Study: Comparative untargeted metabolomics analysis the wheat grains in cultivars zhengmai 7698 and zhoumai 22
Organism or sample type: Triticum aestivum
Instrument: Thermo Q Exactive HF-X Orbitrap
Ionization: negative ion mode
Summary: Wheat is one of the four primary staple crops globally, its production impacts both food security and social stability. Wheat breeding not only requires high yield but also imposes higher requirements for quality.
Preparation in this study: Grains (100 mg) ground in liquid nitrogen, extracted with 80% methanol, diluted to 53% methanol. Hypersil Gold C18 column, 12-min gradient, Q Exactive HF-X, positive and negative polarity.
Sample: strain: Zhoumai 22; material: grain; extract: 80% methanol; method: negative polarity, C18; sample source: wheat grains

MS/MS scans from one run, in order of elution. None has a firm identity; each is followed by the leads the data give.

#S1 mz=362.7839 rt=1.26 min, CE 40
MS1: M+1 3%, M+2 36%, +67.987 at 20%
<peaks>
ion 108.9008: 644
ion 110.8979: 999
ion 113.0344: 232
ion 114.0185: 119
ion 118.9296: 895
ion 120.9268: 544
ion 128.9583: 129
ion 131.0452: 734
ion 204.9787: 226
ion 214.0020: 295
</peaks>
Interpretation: Likely inorganic or metal-containing ion. (p = 0.65)

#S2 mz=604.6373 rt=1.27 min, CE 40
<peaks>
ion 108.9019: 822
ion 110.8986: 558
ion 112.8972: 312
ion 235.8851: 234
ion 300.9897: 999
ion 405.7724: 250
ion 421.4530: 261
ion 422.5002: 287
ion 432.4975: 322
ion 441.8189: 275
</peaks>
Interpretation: Likely inorganic or metal-containing ion. (p = 0.65) The spectrum may be mixed.

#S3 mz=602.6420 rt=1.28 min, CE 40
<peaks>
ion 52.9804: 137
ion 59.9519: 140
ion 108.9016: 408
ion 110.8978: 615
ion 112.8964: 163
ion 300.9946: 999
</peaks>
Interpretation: Likely inorganic or metal-containing ion. (p = 0.65)

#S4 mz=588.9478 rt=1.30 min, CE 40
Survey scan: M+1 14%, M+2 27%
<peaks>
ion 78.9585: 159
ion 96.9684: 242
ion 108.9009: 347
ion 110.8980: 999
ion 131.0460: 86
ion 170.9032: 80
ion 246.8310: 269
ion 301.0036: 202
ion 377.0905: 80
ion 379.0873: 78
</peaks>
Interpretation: Likely inorganic or metal-containing ion. (p = 0.80)

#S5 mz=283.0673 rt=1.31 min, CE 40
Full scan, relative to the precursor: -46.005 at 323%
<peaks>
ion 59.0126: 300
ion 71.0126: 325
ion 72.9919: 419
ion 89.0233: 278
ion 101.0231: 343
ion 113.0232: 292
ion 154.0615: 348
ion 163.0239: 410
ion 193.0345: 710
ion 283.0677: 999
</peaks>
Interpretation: No confident formula. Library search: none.

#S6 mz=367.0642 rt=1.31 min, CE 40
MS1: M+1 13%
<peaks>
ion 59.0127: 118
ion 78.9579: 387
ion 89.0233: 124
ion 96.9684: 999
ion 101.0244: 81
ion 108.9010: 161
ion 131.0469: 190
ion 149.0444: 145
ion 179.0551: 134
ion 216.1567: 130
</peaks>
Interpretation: Candidate ion formulas, none certain: C9H20O13P- (50% of fragment height). Top candidate: [M-H]- of C9H21O13P. If C9H20O13P-: peaks explained: 179.0551 C6H11O6-, 149.0444 C5H9O5-, 101.0244 C4H5O3-, 96.9684 H2O4P-, 89.0233 C3H5O3-, 78.9579 O3P-, 59.0127 C2H3O2-. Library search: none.

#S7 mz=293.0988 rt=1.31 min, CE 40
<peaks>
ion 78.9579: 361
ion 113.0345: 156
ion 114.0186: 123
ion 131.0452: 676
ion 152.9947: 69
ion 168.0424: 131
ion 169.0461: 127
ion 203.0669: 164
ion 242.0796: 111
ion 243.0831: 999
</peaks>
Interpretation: Likely formula C10H18N2O8 ([M-H]-, ion C10H17N2O8-). The spectrum may be mixed.

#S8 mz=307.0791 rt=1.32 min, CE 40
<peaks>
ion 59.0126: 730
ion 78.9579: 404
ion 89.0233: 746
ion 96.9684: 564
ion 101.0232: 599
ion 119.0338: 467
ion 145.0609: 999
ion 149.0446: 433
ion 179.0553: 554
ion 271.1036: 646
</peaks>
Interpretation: No confident formula. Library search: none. The spectrum may be mixed.

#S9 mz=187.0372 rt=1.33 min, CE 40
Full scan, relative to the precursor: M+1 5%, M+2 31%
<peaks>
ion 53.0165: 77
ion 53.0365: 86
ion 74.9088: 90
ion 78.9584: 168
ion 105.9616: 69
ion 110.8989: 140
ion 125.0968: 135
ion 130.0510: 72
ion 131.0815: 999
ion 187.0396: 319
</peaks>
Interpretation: No confident formula. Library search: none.

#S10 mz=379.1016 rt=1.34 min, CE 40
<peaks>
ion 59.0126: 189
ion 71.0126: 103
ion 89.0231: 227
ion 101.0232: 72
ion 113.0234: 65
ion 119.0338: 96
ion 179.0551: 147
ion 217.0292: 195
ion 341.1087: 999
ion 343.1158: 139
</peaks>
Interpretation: No confident formula. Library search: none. The spectrum may be mixed.

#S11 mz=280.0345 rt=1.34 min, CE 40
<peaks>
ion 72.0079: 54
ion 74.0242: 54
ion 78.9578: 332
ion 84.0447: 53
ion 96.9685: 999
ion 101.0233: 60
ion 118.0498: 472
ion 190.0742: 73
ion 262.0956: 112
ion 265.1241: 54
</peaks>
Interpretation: Likely inorganic or metal-containing ion. (p = 0.80)

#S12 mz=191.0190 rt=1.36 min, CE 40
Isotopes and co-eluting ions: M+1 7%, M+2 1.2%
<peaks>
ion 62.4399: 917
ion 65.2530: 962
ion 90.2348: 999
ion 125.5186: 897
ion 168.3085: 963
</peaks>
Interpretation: Ion formula C6H7O7-; adduct and structure open. A better scan would help confirm this. Some main peaks are unassigned, so the spectrum may be mixed.

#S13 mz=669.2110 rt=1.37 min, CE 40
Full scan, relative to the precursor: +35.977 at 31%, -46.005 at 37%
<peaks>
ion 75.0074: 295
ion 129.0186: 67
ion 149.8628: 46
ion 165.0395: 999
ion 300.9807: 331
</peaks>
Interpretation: Candidate ion formulas, none certain: C24H37N4O18- (92% of fragment height). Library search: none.

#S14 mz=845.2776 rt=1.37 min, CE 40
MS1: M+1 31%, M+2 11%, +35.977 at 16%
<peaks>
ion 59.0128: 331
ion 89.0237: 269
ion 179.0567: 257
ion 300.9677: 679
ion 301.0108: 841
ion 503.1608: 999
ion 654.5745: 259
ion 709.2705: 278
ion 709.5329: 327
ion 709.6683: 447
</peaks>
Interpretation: No confident formula. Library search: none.

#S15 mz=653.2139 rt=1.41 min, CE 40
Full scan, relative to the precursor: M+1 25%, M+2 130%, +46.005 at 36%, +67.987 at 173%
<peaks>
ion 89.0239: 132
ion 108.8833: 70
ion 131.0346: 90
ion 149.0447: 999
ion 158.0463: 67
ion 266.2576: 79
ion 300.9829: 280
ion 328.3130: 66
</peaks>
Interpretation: Tentative composition C23H41O21-. This ion alone may not settle the call. (p = 0.60).
Assigned peaks: 149.0447 C5H9O5-; 131.0346 C5H7O4-; 89.0239 C3H5O3-

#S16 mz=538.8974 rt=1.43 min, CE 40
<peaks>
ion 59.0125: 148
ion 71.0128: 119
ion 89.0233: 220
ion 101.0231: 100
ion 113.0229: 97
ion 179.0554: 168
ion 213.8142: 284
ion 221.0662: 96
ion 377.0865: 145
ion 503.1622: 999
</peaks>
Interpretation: No confident formula. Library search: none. The spectrum may be mixed.

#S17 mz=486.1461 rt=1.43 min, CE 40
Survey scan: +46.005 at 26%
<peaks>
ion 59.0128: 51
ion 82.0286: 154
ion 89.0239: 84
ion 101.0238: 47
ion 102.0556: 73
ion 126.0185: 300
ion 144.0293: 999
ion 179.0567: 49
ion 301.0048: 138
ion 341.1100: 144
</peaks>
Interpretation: Likely formula C17H29NO15 ([M-H]-, ion C17H28NO15-). (p = 0.86).
Assigned peaks: 341.1100 C15H19NO8-•; 144.0293 C5H6NO4-; 126.0185 C5H4NO3-; 102.0556 C4H8NO2-; 101.0238 C4H5O3-; 89.0239 C3H5O3-; 82.0286 C4H4NO-; 59.0128 C2H3O2-

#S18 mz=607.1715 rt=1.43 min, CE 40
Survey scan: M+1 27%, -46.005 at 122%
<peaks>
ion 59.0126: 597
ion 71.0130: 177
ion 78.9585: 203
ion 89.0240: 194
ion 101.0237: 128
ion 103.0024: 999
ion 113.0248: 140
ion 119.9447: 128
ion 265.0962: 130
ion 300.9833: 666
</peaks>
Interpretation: Tentative composition C21H35O20-. This ion alone may not settle the call. (p = 0.68).
Assigned peaks: 103.0024 C3H3O4-; 101.0237 C4H5O3-; 89.0240 C3H5O3-; 71.0130 C3H3O2-; 59.0126 C2H3O2-

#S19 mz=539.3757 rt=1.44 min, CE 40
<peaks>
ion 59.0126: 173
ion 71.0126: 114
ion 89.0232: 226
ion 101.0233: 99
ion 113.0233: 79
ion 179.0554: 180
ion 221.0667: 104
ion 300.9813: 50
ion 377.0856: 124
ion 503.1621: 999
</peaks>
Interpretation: No confident formula. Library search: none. The spectrum may be mixed.

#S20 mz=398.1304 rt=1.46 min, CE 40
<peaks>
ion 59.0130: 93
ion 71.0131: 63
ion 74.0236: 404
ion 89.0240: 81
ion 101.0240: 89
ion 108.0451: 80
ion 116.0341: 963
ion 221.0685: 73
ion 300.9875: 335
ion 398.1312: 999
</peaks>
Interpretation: Precursor loses C12H20O10 to 74.0236. No confident formula. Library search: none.

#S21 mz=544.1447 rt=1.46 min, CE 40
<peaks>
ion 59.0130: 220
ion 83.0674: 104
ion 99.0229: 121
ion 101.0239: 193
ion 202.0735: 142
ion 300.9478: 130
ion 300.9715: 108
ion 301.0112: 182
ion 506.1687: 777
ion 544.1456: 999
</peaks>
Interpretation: No confident formula. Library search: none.

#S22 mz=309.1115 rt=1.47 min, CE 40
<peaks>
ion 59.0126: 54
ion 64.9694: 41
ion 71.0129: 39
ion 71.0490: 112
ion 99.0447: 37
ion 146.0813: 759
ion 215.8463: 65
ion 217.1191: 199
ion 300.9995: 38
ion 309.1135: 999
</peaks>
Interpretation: No confident formula. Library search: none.

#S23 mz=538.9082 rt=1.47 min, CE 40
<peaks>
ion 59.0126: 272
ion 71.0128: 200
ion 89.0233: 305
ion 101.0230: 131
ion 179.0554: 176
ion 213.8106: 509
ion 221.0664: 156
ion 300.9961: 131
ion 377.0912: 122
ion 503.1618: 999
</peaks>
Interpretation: No confident formula. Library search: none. The spectrum may be mixed.

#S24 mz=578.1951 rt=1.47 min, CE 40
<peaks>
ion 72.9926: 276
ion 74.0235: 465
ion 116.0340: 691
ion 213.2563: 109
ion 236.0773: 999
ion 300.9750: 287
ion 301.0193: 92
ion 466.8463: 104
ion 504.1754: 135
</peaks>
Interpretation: No confident formula. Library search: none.

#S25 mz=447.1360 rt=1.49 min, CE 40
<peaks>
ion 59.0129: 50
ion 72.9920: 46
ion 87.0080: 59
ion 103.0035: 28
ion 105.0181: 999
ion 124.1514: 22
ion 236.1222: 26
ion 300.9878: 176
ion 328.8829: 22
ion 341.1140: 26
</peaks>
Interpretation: Tentative composition C15H27O15-. This ion alone may not settle the call. (p = 0.61).
Assigned peaks: 105.0181 C3H5O4-; 87.0080 C3H3O3-; 72.9920 C2HO3-; 59.0129 C2H3O2-

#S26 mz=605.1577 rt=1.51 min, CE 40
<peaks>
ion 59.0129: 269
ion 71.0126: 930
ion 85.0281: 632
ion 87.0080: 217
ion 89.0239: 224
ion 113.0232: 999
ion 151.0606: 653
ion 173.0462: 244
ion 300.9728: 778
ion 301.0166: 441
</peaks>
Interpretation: No confident formula. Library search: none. The spectrum may be mixed.

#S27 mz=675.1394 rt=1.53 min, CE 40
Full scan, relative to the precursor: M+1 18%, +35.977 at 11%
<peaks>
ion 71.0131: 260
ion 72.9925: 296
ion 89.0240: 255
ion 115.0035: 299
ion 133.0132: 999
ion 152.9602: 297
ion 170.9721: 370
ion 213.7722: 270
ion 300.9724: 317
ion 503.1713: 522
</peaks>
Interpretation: No confident formula. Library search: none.

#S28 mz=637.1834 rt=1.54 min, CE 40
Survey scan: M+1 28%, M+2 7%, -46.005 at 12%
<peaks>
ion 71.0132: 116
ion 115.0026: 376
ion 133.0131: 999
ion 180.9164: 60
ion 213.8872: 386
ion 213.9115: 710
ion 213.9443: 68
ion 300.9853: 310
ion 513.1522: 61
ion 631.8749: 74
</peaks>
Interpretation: Tentative composition C22H37O21-. This ion alone may not settle the call. (p = 0.84).
Assigned peaks: 133.0131 C4H5O5-; 115.0026 C4H3O4-; 71.0132 C3H3O2-

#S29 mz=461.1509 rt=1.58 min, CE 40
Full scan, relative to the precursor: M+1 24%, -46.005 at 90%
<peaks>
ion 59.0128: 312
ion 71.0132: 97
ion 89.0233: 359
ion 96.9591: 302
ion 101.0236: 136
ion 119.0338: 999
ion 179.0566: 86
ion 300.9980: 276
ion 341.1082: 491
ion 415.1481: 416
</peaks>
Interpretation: Tentative composition C16H29O15-. (p = 0.74).
Assigned peaks: 119.0338 C4H7O4-; 101.0236 C4H5O3-; 89.0233 C3H5O3-; 71.0132 C3H3O2-; 59.0128 C2H3O2-

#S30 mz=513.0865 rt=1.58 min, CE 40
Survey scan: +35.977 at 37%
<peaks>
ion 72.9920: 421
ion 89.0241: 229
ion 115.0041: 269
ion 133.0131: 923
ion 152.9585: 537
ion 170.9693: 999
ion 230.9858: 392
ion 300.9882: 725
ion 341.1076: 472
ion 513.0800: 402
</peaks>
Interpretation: No confident formula. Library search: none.

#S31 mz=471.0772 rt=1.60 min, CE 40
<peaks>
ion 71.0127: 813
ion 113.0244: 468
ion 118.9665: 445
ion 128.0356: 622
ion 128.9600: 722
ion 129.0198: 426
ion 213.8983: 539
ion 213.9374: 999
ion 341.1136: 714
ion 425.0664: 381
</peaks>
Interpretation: No confident formula. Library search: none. The spectrum may be mixed.

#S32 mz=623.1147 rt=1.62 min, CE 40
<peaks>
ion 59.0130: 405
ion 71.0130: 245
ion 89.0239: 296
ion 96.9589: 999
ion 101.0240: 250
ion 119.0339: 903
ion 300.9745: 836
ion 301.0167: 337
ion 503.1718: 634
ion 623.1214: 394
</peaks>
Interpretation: No confident formula. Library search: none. The spectrum may be mixed.

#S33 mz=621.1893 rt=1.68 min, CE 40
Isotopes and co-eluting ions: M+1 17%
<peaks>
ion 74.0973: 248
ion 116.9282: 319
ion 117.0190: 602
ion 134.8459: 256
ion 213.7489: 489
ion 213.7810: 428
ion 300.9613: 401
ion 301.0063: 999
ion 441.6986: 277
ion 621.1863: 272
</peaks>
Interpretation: No confident formula. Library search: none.

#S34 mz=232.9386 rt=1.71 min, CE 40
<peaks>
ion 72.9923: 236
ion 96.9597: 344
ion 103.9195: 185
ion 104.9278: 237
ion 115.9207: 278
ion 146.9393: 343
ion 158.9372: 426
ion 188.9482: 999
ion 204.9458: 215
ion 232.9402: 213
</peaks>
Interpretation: Likely inorganic or metal-containing ion. (p = 0.80)
